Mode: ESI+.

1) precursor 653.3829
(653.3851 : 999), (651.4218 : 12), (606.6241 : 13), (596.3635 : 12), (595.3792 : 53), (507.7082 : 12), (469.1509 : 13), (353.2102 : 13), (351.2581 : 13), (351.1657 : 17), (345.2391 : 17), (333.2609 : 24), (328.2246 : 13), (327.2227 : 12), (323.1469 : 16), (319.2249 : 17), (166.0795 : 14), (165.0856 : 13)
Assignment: C33H58NaO11+; most likely C33H58O11 as [M+Na]+. No structure assigned. This ion alone may not settle the call. Estimated probability 0.86. It comes off at 10.2 min.
Peak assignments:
m/z 333.2609 C18H37O5+
m/z 653.3851 C33H58NaO11+ precursor

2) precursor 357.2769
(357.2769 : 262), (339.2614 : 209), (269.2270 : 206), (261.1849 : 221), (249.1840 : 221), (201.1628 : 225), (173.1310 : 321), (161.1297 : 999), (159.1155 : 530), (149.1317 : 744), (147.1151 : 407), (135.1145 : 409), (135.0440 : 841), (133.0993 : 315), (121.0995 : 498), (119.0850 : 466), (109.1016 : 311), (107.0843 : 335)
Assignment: Tentative composition C24H37O2+. Estimated probability 0.84. It comes off at 10.3 min.
Peak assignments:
m/z 107.0843 C8H11+
m/z 109.1016 C8H13+
m/z 119.0850 C9H11+
m/z 121.0995 C9H13+
m/z 133.0993 C10H13+
m/z 135.0440 C8H7O2+
m/z 135.1145 C10H15+
m/z 147.1151 C11H15+
m/z 149.1317 C11H17+
m/z 159.1155 C12H15+
m/z 173.1310 C13H17+
m/z 201.1628 C15H21+
m/z 249.1840 C16H25O2+
m/z 261.1849 C17H25O2+ (loss of C7H12)
m/z 269.2270 C20H29+ (loss of C4H8O2)
m/z 357.2769 C24H37O2+ precursor

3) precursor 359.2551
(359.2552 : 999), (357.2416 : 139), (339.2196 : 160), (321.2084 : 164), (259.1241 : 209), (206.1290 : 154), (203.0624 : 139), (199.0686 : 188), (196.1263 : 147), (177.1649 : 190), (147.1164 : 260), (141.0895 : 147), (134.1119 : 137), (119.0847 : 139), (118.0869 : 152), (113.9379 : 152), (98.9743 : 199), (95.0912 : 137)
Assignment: The ion is C21H36NaO3+. This ion alone may not settle the call. Some main peaks are unassigned, so the spectrum may be mixed. It comes off at 10.5 min.

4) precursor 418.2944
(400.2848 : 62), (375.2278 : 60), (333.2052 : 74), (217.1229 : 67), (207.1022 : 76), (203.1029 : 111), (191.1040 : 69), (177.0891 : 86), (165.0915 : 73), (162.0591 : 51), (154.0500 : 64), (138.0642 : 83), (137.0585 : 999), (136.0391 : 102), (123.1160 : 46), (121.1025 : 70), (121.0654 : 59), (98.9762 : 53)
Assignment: Tentative composition C25H40NO4+. Estimated probability 0.76. It comes off at 10.5 min.
Peak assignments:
m/z 121.0654 C8H9O+
m/z 121.1025 C9H13+
m/z 123.1160 C9H15+
m/z 136.0391 C7H6NO2+
m/z 137.0585 C8H9O2+
m/z 154.0500 C7H8NO3+
m/z 165.0915 C10H13O2+
m/z 177.0891 C11H13O2+
m/z 191.1040 C12H15O2+
m/z 207.1022 C12H15O3+
m/z 217.1229 C14H17O2+
m/z 333.2052 C20H29O4+ (loss of C5H11N)
m/z 400.2848 C25H38NO3+ (loss of H2O)

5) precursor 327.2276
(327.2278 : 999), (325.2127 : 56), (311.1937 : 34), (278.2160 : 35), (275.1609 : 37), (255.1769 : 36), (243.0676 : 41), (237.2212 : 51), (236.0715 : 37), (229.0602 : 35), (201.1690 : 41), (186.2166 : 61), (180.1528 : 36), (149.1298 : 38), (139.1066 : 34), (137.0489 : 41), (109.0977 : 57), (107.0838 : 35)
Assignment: Tentative composition C20H32NaO2+. This ion alone may not settle the call. It comes off at 10.5 min.

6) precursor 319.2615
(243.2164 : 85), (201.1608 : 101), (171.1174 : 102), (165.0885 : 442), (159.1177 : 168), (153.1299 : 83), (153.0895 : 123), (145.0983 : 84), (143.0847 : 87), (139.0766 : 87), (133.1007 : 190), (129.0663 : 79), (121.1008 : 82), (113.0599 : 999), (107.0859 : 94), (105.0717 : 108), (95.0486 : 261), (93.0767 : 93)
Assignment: Tentative composition C21H35O2+. Estimated probability 0.66. It comes off at 10.5 min.
Peak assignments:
m/z 95.0486 C6H7O+
m/z 107.0859 C8H11+
m/z 113.0599 C6H9O2+
m/z 121.1008 C9H13+
m/z 133.1007 C10H13+
m/z 139.0766 C8H11O2+
m/z 143.0847 C11H11+
m/z 153.0895 C9H13O2+
m/z 159.1177 C12H15+
m/z 171.1174 C13H15+
m/z 201.1608 C15H21+
Possible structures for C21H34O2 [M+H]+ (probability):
3alpha-hydroxy-5alpha-pregnan-20-one, CC(=O)C1CCC2C3CCC4CC(O)CCC4(C)C3CCC12C, p=0.27
CC1CC(=O)CC2CCC3C(CCC4(C)C3CCC4(C)O)C12C, p=0.04
none of these, p=0.69

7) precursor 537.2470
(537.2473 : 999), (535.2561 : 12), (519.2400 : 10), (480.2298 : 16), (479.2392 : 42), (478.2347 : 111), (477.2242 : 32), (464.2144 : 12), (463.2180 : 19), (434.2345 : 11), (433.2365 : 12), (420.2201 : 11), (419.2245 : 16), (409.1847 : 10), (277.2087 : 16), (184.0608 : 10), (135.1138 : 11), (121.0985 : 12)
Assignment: C32H33N4O4+; most likely C32H32N4O4 as [M+H]+. No structure assigned. Likely class: Tetrapyrroles and derivatives. This scan alone may not settle the call. Estimated probability 0.81. It comes off at 10.6 min.
Peak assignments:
m/z 121.0985 C4H13N2O2+
m/z 135.1138 C5H15N2O2+
m/z 184.0608 C8H10NO4+
m/z 409.1847 C22H25N4O4+
m/z 477.2242 C30H29N4O2+ (loss of C2H4O2)
m/z 480.2298 C30H30N3O3+ (loss of C2H3NO)
m/z 519.2400 C32H31N4O3+ (loss of H2O)
m/z 537.2473 C32H33N4O4+ precursor
Possible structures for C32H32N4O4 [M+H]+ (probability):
CCC1=C(C)C2=CC3=NC(=CC4=NC(=CC5=NC(=CC1=N2)C(C)=C5)C(C)=C4CCC(=O)O)C(CCC(=O)O)=C3C, p=0.11
CCC1=C(C)C2=NC1=CC1=NC(=CC3=NC(=CC4=NC(=C2)C(C)=C4C(=O)O)C(CCC(=O)O)=C3C)C(C)=C1CC, p=0.03
CC1=C(C)C2=NC1=CC1=NC(=CC3=NC(=CC4=NC(=C2)C(C)=C4C)C(C)=C3CCC(=O)O)C(CCC(=O)O)=C1C (in silico), p=0.03
none of these, p=0.83

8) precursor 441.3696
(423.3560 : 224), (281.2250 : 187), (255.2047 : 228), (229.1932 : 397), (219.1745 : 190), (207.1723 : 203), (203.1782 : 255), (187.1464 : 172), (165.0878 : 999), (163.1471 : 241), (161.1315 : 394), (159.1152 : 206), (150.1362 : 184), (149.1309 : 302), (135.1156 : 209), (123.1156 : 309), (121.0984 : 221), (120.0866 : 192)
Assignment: Tentative composition C30H49O2+. Estimated probability 0.80. It comes off at 10.6 min.
Peak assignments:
m/z 123.1156 C9H15+
m/z 135.1156 C10H15+
m/z 149.1309 C11H17+
m/z 159.1152 C12H15+
m/z 161.1315 C12H17+
m/z 163.1471 C12H19+
m/z 187.1464 C14H19+
m/z 203.1782 C15H23+
m/z 207.1723 C14H23O+
m/z 219.1745 C15H23O+
m/z 229.1932 C17H25+
m/z 281.2250 C21H29+
m/z 423.3560 C30H47O+ (loss of H2O)

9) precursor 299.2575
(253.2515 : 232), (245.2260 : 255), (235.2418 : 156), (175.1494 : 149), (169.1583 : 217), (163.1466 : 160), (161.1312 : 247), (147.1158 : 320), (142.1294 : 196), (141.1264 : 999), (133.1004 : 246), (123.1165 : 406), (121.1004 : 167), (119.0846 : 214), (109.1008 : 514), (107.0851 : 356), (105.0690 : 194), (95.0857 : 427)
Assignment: Tentatively 10-Oxooctadecanoic acid, CCCCCCCCC(=O)CCCCCCCCC(=O)O (C18H34O3, [M+H]+). Likely class: Fatty Acyls. Estimated probability 0.63. It comes off at 10.7 min.
Peak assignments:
m/z 95.0857 C7H11+
m/z 105.0690 C8H9+
m/z 107.0851 C8H11+
m/z 109.1008 C8H13+
m/z 119.0846 C9H11+
m/z 121.1004 C9H13+
m/z 123.1165 C9H15+
m/z 133.1004 C10H13+
m/z 141.1264 C9H17O+
m/z 147.1158 C11H15+
m/z 161.1312 C12H17+
m/z 163.1466 C12H19+
m/z 169.1583 C11H21O+
m/z 235.2418 C17H31+ (loss of CH2O2 + H2O)
m/z 245.2260 C18H29+ (loss of 3 H2O)
m/z 253.2515 C17H33O+ (loss of CH2O2)
Possible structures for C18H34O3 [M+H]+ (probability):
10-Oxooctadecanoic acid, CCCCCCCCC(=O)CCCCCCCCC(=O)O, p=0.63
FA 18:1+1O, CCCCCCCCC1OC1CCCCCCCC(=O)O, p=0.04
none of these, p=0.33

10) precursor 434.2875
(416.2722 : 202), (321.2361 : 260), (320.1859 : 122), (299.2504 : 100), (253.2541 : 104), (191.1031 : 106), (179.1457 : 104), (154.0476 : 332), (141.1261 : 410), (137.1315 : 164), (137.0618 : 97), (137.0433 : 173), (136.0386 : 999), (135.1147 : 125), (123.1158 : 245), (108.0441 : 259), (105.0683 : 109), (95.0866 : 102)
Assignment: Tentative composition C25H40NO5+. Estimated probability 0.52. It comes off at 10.8 min.
Peak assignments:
m/z 95.0866 C7H11+
m/z 105.0683 C8H9+
m/z 108.0441 C6H6NO+
m/z 123.1158 C9H15+
m/z 135.1147 C10H15+
m/z 136.0386 C7H6NO2+
m/z 137.1315 C10H17+
m/z 141.1261 C9H17O+
m/z 154.0476 C7H8NO3+
m/z 253.2541 C17H33O+
m/z 320.1859 C18H26NO4+
Possible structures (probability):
3-Nitrobenzyl 3-oxooctadecanoate, CCCCCCCCCCCCCCCC(=O)CC(=O)OCc1cccc([N+](=O)[O-])c1 as [M+H]+, p=0.16
manoalide, CC(=CCCC1=CCC(C2=CC(=O)OC2O)OC1O)CCC1=C(C)CCCC1(C)C as [M+NH4]+, p=0.04
none of these, p=0.80

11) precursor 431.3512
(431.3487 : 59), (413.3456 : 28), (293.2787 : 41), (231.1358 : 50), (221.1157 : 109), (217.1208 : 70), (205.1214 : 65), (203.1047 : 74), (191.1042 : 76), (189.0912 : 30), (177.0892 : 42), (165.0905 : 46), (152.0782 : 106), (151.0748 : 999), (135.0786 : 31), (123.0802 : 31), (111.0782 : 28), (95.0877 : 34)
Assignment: C28H47O3+; most likely C28H46O3 as [M+H]+. No structure assigned. Likely class: Prenol lipids. Estimated probability 0.84. It comes off at 10.9 min.
Peak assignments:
m/z 151.0748 C9H11O2+
m/z 165.0905 C10H13O2+
m/z 177.0892 C11H13O2+
m/z 191.1042 C12H15O2+
m/z 203.1047 C13H15O2+
m/z 205.1214 C13H17O2+
m/z 217.1208 C14H17O2+
m/z 221.1157 C13H17O3+
m/z 231.1358 C15H19O2+
m/z 431.3487 C28H47O3+ precursor
Possible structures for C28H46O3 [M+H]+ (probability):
Cc1c(O)cc2c(c1C)OC(C)(C(=O)CCC(C)CCCC(C)CCCC(C)C)CC2 (in silico), p=0.08
Cc1c(O)cc2c(c1C)OC(C)(CCCC(C)CCCC(C)CCCC(C)C)CC2=O, p=0.04
none of these, p=0.88

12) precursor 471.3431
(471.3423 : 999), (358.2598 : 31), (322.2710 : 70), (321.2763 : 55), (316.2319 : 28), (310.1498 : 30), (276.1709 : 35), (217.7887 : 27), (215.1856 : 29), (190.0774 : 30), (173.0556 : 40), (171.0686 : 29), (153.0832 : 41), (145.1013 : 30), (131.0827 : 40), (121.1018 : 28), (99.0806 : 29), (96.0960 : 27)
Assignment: Tentative composition C30H47O4+. This scan alone may not settle the call. It comes off at 10.9 min.

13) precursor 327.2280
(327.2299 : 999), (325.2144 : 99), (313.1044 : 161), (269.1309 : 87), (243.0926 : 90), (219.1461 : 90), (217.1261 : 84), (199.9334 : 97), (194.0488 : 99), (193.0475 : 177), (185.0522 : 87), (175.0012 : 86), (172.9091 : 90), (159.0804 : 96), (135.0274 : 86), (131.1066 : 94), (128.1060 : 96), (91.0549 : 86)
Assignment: The ion is C20H32NaO2+. This ion alone may not settle the call. It comes off at 11.0 min.

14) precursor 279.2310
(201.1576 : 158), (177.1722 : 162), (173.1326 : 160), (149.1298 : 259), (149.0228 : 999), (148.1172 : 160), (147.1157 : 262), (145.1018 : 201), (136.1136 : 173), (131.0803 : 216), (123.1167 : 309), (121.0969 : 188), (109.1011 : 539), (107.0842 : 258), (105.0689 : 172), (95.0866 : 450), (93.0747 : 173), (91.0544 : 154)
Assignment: The ion is C18H31O2+. It comes off at 11.2 min.

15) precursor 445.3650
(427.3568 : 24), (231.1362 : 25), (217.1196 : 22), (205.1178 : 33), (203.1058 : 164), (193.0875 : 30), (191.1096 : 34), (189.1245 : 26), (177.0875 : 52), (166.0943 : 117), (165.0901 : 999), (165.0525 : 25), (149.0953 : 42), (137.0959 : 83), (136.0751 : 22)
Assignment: Tentative composition C29H49O3+. Likely class: Prenol lipids. Estimated probability 0.86. It comes off at 11.3 min.
Peak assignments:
m/z 137.0959 C9H13O+
m/z 149.0953 C10H13O+
m/z 165.0901 C10H13O2+
m/z 203.1058 C13H15O2+
Possible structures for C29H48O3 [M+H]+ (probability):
Cc1c(C)c2c(c(C)c1O)CC(=O)C(C)(CCCC(C)CCCC(C)CCCC(C)C)O2, p=0.30
Cc1c(C)c2c(c(C=O)c1O)CCC(C)(CCCC(C)CCCC(C)CCCC(C)C)O2, p=0.08
CC(=CCc1c(C)c(O)c(C)c(C)c1O)C(=O)CCC(C)CCCC(C)CCCC(C)C, p=0.07
none of these, p=0.55

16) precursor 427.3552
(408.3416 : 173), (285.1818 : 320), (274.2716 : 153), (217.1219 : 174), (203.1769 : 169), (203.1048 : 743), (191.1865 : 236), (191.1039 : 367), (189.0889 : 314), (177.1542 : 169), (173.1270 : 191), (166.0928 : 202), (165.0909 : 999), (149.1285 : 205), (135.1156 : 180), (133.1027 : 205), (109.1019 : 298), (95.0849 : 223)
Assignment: Tentative composition C29H47O2+. This scan alone may not settle the call. Estimated probability 0.77. It comes off at 11.3 min.
Peak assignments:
m/z 95.0849 C7H11+
m/z 109.1019 C8H13+
m/z 133.1027 C10H13+
m/z 135.1156 C10H15+
m/z 165.0909 C10H13O2+
m/z 189.0889 C12H13O2+
m/z 191.1039 C12H15O2+
m/z 203.1048 C13H15O2+
m/z 203.1769 C15H23+
m/z 217.1219 C14H17O2+
m/z 285.1818 C19H25O2+

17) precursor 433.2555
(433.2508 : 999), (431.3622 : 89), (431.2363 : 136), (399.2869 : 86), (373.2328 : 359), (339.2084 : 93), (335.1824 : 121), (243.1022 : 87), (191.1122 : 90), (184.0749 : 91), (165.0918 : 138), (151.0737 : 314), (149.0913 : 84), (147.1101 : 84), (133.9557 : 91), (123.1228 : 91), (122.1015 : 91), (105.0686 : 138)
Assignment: Tentative composition C23H38NaO6+. This scan alone may not settle the call. It comes off at 11.4 min.

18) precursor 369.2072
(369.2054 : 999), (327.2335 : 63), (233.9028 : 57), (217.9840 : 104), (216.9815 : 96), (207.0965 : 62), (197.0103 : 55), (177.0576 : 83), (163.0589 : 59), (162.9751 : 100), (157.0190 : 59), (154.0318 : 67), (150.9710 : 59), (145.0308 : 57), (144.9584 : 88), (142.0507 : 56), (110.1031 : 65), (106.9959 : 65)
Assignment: Tentative composition C18H34NaO4S+. This ion alone may not settle the call. It comes off at 11.5 min.

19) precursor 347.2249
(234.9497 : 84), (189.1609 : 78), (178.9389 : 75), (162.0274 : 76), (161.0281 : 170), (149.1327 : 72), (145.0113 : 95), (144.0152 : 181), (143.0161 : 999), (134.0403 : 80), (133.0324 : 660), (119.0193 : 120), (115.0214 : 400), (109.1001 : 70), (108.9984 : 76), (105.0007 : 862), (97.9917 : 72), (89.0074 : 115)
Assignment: Tentative composition C18H35O4S+. Estimated probability 0.52. It comes off at 11.5 min.
Peak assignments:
m/z 105.0007 C3H5O2S+
m/z 109.1001 C8H13+
m/z 115.0214 C5H7OS+
m/z 133.0324 C5H9O2S+
m/z 143.0161 C6H7O2S+
m/z 149.1327 C11H17+
m/z 161.0281 C6H9O3S+
Possible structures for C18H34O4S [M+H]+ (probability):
4,5-dibutoxy-6-(butoxymethyl)thian-2-one, CCCCOCC1SC(=O)CC(OCCCC)C1OCCCC, p=0.05
3-(3-dodecoxy-3-oxopropyl)sulfanylpropanoic acid, CCCCCCCCCCCCOC(=O)CCSCCC(=O)O, p=0.05
none of these, p=0.90

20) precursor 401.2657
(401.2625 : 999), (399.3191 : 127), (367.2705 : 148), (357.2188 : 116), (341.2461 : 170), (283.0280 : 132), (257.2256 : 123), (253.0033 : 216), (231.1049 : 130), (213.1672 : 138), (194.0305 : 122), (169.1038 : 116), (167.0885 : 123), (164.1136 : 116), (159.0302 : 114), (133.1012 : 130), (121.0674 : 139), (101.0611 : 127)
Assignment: Tentative composition C25H37O4+. This scan alone may not settle the call. Some main peaks are unassigned, so the spectrum may be mixed. It comes off at 11.5 min.

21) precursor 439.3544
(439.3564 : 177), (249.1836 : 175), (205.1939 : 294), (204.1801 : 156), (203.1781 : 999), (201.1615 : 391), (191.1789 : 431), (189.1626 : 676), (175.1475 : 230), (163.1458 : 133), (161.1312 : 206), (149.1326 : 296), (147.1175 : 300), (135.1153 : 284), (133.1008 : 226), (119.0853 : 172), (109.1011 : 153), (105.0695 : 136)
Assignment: C30H47O2+; most likely C30H48O3 as [M+H-H2O]+. No structure assigned. This scan alone may not settle the call. Estimated probability 0.79. It comes off at 11.6 min.
Peak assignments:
m/z 105.0695 C8H9+
m/z 109.1011 C8H13+
m/z 119.0853 C9H11+
m/z 133.1008 C10H13+
m/z 135.1153 C10H15+
m/z 147.1175 C11H15+
m/z 149.1326 C11H17+
m/z 161.1312 C12H17+
m/z 163.1458 C12H19+
m/z 175.1475 C13H19+
m/z 189.1626 C14H21+
m/z 191.1789 C14H23+
m/z 201.1615 C15H21+
m/z 203.1781 C15H23+
m/z 205.1939 C15H25+
m/z 249.1836 C16H25O2+
m/z 439.3564 C30H47O2+ precursor
Possible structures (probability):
Oleanolic acid, CC1(C)CCC2(C(=O)O)CCC3(C)C(=CCC4C5(C)CCC(O)C(C)(C)C5CCC43C)C2C1 as [M+H-H2O]+, p=0.17
Katonic acid, CC1(C(=O)O)CCC2(C)CCC3(C)C(=CCC4C5(C)CCC(O)C(C)(C)C5CCC43C)C2C1 as [M+H-H2O]+, p=0.09
Betulinic Acid, C=C(C)C1CCC2(C(=O)O)CCC3(C)C(CCC4C5(C)CCC(O)C(C)(C)C5CCC43C)C12 as [M+H-H2O]+, p=0.07
Ursolic acid, CC1CCC2(C(=O)O)CCC3(C)C(=CCC4C5(C)CCC(O)C(C)(C)C5CCC43C)C2C1C as [M+H-H2O]+, p=0.06
CC1(C)CCC2(C(=O)O)CCC3(C)C(=CCC4C5(C)CC=CC(C)(C)C5CCC43C)C2C1 as [M+H]+, p=0.06
none of these, p=0.55

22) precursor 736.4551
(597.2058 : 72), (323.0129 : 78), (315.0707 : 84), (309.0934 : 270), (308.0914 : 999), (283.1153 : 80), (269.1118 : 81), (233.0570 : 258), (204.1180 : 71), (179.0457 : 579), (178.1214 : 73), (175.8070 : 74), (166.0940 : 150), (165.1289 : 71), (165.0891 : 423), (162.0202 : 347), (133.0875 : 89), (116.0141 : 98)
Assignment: C39H66N3O8S+; most likely C39H65N3O8S as [M+H]+. No structure assigned. This scan alone may not settle the call. Estimated probability 0.81. It comes off at 11.9 min.
Peak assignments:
m/z 162.0202 C5H8NO3S+
m/z 165.1289 C11H17O+
m/z 178.1214 C11H16NO+
m/z 179.0457 C8H7N2O3+

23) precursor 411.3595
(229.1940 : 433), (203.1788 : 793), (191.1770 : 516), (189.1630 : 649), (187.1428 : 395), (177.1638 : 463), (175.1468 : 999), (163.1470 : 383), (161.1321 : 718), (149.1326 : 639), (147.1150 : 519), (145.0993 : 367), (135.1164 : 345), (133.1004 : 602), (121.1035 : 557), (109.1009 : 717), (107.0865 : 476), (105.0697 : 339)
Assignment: The ion is C29H47O+. This scan alone may not settle the call. Estimated probability 0.93. It comes off at 12.0 min.
Peak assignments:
m/z 105.0697 C8H9+
m/z 107.0865 C8H11+
m/z 109.1009 C8H13+
m/z 133.1004 C10H13+
m/z 135.1164 C10H15+
m/z 145.0993 C11H13+
m/z 147.1150 C11H15+
m/z 149.1326 C11H17+
m/z 161.1321 C12H17+
m/z 163.1470 C12H19+
m/z 175.1468 C13H19+
m/z 177.1638 C13H21+
m/z 189.1630 C14H21+
m/z 191.1770 C14H23+
m/z 203.1788 C15H23+
m/z 229.1940 C17H25+

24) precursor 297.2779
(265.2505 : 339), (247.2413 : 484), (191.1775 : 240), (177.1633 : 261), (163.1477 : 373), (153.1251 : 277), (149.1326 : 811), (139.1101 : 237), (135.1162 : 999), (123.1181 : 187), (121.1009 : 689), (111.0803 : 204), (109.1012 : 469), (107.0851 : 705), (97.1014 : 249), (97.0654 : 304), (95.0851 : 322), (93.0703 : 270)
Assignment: A weak lead: FA 18:1 methyl ester, C19H36O2, [M+H]+. Estimated probability 0.57. It comes off at 12.0 min.
Peak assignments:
m/z 93.0703 C7H9+
m/z 95.0851 C7H11+
m/z 97.0654 C6H9O+
m/z 97.1014 C7H13+
m/z 107.0851 C8H11+
m/z 109.1012 C8H13+
m/z 111.0803 C7H11O+
m/z 121.1009 C9H13+
m/z 123.1181 C9H15+
m/z 135.1162 C10H15+
m/z 139.1101 C9H15O+
m/z 149.1326 C11H17+
m/z 153.1251 C10H17O+
m/z 163.1477 C12H19+
m/z 247.2413 C18H31+ (loss of CH6O2)
m/z 265.2505 C18H33O+ (loss of CH4O)

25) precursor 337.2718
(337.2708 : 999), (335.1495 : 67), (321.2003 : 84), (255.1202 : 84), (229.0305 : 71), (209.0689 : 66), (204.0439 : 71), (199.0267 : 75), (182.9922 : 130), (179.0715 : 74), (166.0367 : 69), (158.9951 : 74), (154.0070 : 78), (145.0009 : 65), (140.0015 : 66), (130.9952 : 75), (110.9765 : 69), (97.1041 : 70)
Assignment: The ion is C19H38NaO3+. This ion alone may not settle the call. It comes off at 12.0 min.

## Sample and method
Source: Homo sapiens
Mass spectrometer: maXis
Study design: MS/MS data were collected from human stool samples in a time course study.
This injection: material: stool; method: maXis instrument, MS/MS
Dataset: Human Stool Study from Human Stool
Keywords: Human, Time Course, Stool
Repository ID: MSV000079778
